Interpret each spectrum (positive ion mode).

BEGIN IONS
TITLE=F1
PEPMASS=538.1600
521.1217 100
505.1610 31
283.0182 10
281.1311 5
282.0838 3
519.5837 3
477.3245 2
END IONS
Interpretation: Formula candidates: C24H28NO13+, score 0.16. Observed at 33.7 min.

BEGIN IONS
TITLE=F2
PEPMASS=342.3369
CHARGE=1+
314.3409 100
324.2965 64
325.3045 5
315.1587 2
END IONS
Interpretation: Best ion formula, uncertain: C21H44NO2+. Observed at 32.3 min.
Fragment ions: 314.3409 C20H44NO+ loss of CO

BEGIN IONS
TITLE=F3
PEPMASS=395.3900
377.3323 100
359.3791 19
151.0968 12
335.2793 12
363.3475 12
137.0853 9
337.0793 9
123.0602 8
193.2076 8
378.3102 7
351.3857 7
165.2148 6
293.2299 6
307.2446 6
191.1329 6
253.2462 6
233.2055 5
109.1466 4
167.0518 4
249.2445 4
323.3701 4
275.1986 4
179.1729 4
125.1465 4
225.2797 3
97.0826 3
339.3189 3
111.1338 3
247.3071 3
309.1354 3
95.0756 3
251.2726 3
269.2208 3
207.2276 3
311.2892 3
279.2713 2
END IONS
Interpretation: Ion formula C26H51O2+; adduct and structure open. A better scan would help confirm this. Much of the strong signal is not assigned to this ion. Observed at 33.6 min.

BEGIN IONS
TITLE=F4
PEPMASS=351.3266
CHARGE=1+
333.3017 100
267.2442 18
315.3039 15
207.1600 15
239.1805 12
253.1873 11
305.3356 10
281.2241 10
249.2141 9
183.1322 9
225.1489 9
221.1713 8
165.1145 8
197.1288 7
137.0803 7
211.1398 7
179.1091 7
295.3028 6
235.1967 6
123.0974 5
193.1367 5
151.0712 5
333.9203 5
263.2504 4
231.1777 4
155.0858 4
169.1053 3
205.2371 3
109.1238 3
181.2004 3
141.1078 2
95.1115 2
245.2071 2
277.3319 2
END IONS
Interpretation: Ion formula C23H43O2+; adduct and structure open. A better scan would help confirm this. Much of the strong signal is not assigned to this ion. Observed at 34.2 min.

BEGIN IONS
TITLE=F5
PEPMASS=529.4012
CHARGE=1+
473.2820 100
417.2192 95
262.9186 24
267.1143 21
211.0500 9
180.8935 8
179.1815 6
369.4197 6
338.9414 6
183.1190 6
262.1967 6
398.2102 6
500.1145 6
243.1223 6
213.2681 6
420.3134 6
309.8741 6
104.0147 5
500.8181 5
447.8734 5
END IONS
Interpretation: Ion formula C32H53N2O4+; adduct and structure open. This ion alone may not settle the call. Much of the strong signal is not assigned to this ion. Observed at 31.5 min.

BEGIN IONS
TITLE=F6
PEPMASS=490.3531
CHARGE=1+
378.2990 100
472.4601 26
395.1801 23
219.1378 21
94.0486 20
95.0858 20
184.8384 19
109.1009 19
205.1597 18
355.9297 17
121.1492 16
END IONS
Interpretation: Formula candidates: C29H48NO5+, score 0.29. Fragments with one fitting formula: 95.0858 C7H11+. Observed at 33.9 min.

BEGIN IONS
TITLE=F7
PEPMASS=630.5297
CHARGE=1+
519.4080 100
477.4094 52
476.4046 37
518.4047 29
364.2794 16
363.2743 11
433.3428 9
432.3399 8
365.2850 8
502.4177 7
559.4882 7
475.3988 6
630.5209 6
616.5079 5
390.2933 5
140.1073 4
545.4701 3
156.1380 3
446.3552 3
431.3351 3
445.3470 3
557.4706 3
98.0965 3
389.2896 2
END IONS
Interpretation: Reads as inorganic or metal-containing ion. A better scan would help confirm this. Observed at 34.1 min.

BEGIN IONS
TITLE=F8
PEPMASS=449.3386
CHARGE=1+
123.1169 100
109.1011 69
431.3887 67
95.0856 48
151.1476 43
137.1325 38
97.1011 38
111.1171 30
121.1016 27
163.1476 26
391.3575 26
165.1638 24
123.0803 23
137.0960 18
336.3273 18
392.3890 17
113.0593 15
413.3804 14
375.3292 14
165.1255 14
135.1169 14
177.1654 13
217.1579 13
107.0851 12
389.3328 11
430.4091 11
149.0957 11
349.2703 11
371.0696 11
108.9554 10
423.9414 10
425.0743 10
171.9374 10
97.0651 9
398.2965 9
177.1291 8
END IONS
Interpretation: Fragments with one fitting formula: 121.1016 C9H13+, 111.1171 C8H15+, 97.1011 C7H13+, 95.0856 C7H11+. Observed at 31.9 min.

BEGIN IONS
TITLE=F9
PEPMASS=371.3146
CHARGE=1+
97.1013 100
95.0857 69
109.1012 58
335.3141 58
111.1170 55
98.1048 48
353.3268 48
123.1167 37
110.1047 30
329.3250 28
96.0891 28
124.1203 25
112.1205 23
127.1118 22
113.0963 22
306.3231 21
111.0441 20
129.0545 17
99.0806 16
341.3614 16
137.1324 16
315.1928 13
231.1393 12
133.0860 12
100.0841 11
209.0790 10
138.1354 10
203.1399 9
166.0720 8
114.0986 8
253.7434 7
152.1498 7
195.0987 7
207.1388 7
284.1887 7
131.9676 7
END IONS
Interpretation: Likely formula C22H42O4 ([M+H]+, ion C22H43O4+). Likely class: Fatty Acyls. A better scan would help confirm this. Observed at 33.3 min.
Structure candidates for C22H42O4 [M+H]+, most likely first: Di(2-ethylhexyl) adipate, CCCCC(CC)COC(=O)CCCCC(=O)OCC(CC)CCCC 0.13; 6-hexadecoxy-6-oxohexanoic acid, CCCCCCCCCCCCCCCCOC(=O)CCCCC(=O)O 0.09; 6-(2-hexyldecoxy)-6-oxohexanoic acid, CCCCCCCCC(CCCCCC)COC(=O)CCCCC(=O)O 0.04; Dioctyl adipate, CCCCCCCCOC(=O)CCCCC(=O)OCCCCCCCC 0.03; none of these 0.71
Fragment ions: 95.0857 C7H11+; 97.1013 C7H13+; 99.0806 C6H11O+; 109.1012 C8H13+; 111.0441 C6H7O2+; 111.1170 C8H15+; 113.0963 C7H13O+; 123.1167 C9H15+; 127.1118 C8H15O+; 129.0545 C6H9O3+; 137.1324 C10H17+

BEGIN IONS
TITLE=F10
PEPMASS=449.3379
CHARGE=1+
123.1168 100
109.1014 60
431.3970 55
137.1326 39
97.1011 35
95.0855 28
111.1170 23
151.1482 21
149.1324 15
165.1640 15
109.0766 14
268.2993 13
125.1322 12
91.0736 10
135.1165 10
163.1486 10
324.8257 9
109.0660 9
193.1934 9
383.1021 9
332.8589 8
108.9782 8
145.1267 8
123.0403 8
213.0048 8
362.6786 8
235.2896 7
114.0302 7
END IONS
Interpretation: Fragments with one fitting formula: 163.1486 C12H19+, 125.1322 C9H17+, 111.1170 C8H15+, 109.1014 C8H13+, 109.0766 C6H9N2+, 109.0660 C7H9O+, 97.1011 C7H13+. Observed at 34.0 min.

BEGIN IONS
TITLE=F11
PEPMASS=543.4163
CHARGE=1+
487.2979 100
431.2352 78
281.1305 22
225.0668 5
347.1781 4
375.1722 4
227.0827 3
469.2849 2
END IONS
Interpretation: Best ion formula, uncertain: C33H55N2O4+. A better scan would help confirm this. Much of the strong signal is not assigned to this ion. Observed at 34.3 min.

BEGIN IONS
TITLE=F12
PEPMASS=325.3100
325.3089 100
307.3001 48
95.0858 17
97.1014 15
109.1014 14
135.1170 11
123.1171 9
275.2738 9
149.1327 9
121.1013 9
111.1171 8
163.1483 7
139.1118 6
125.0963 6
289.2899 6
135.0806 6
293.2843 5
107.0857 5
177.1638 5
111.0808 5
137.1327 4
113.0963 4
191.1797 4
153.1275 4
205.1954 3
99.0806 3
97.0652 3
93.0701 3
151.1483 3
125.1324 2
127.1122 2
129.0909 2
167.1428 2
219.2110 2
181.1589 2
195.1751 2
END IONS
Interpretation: Likely formula C21H40O2 ([M+H]+, ion C21H41O2+). Likely class: Fatty Acyls. Observed at 33.4 min.
Fragment ions: 93.0701 C7H9+; 95.0858 C7H11+; 97.0652 C6H9O+; 97.1014 C7H13+; 99.0806 C6H11O+; 107.0857 C8H11+; 109.1014 C8H13+; 111.0808 C7H11O+; 111.1171 C8H15+; 113.0963 C7H13O+; 121.1013 C9H13+; 123.1171 C9H15+; 125.0963 C8H13O+; 125.1324 C9H17+; 127.1122 C8H15O+ loss of C13H26O; 129.0909 C7H13O2+ loss of C14H28; 135.1170 C10H15+ loss of C11H26O2; 137.1327 C10H17+ loss of C11H24O2; 139.1118 C9H15O+ loss of C12H26O; 149.1327 C11H17+ loss of C10H24O2; 151.1483 C11H19+ loss of C10H22O2; 153.1275 C10H17O+ loss of C11H24O; 163.1483 C12H19+ loss of C9H22O2; 167.1428 C11H19O+ loss of C10H22O; 177.1638 C13H21+ loss of C8H20O2; 275.2738 C20H35+ loss of CH6O2; 289.2899 C21H37+ loss of 2 H2O; 293.2843 C20H37O+ loss of CH4O; 307.3001 C21H39O+ loss of H2O; 325.3089 precursor

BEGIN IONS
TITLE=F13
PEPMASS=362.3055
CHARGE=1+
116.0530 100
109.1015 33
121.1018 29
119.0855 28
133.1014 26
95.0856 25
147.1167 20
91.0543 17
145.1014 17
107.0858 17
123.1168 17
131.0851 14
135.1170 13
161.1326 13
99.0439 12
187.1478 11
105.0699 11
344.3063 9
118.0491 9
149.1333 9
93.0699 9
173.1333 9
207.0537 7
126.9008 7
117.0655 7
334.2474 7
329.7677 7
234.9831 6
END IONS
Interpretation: Ion formula C23H40NO2+; adduct and structure open. Observed at 33.8 min.
Fragment ions: 91.0543 C7H7+; 93.0699 C7H9+; 95.0856 C7H11+; 99.0439 C5H7O2+; 105.0699 C8H9+; 107.0858 C8H11+; 109.1015 C8H13+; 119.0855 C9H11+; 121.1018 C9H13+; 123.1168 C9H15+; 131.0851 C10H11+; 133.1014 C10H13+; 135.1170 C10H15+; 145.1014 C11H13+; 147.1167 C11H15+; 149.1333 C11H17+; 161.1326 C12H17+; 173.1333 C13H17+ loss of C10H23NO2; 187.1478 C14H19+ loss of C9H21NO2

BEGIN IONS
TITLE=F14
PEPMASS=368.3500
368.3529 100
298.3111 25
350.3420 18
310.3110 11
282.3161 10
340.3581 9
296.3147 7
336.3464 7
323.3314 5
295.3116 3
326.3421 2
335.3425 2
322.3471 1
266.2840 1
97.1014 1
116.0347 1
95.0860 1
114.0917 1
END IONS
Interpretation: Best ion formula, uncertain: C23H46NO2+. A better scan would help confirm this. Observed at 33.6 min.
Fragment ions: 282.3161 C19H40N+ loss of C4H6O2; 298.3111 C19H40NO+ loss of C4H6O; 310.3110 C20H40NO+ loss of C3H6O; 323.3314 C22H43O+ loss of CH3NO; 326.3421 C21H44NO+ loss of C2H2O; 340.3581 C22H46NO+ loss of CO; 350.3420 C23H44NO+ loss of H2O; 368.3529 precursor

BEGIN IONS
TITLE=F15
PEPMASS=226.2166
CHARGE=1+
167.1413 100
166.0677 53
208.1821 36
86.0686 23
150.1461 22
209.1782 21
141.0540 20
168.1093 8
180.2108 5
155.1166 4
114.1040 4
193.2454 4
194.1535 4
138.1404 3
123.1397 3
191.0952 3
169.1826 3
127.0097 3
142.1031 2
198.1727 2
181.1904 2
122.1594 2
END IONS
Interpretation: Best ion formula, uncertain: C14H28NO+. A better scan would help confirm this. Much of the strong signal is not assigned to this ion. Observed at 34.0 min.

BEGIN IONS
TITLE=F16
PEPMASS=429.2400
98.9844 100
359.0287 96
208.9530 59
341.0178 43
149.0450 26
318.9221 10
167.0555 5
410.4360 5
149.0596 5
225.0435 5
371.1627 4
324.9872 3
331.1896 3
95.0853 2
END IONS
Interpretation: Reads as siloxane background ion. Observed at 32.4 min.

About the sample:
Organism or sample type: Homo sapiens
MS platform: LTQ Orbitrap Velos
Preparation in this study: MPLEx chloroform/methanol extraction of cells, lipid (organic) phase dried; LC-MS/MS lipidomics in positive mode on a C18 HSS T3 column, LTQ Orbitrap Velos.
Treatment: icMERS-CoV infection
Material: primary lung fibroblasts
Time: 12 h
Method: lipidomics LC-MS/MS, HSST3 column, positive mode
Study: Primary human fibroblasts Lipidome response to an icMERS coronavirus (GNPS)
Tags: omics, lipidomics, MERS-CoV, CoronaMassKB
